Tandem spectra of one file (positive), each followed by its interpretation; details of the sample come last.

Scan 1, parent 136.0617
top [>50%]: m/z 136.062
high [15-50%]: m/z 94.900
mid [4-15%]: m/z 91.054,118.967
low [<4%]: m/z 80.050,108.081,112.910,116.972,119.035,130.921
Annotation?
Composition C5H6N5+; not identified further. RT = 350 s

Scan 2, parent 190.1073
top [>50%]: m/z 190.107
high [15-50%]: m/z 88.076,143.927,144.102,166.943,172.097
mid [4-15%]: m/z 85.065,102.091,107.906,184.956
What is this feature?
Tentative composition C8H16NO4+. (p = 0.78). RT = 350 s.
Assigned peaks: m/z 190.107 C8H16NO4+ precursor; m/z 172.097 C8H14NO3+ (H2O lost); m/z 144.102 C7H14NO2+ (CH2O2 lost); m/z 102.091 C5H12NO+ (C3H4O3 lost); m/z 88.076 C4H10NO+; m/z 85.065 C5H9O+

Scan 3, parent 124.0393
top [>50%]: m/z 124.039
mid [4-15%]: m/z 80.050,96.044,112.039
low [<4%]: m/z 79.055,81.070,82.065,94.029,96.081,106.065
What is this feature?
C6H6NO2+; most likely C6H5NO2 as [M+H]+. No structure assigned. (p = 0.78). RT = 351 s.
Assigned peaks: m/z 124.039 C6H6NO2+ precursor; m/z 96.044 C5H6NO+ (CO lost); m/z 94.029 C5H4NO+ (CH2O lost); m/z 80.050 C5H6N+ (CO2 lost)

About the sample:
Sample origin: Solanum lycopersicum
Instrument: Q Exactive
Run details: material: Seedling; method: Scherzo column, positive ESI, Q Exactive; time: 2 days post planting; extract: methanol-water (1:1)
Title: Tomato Endophyte Positive Mode
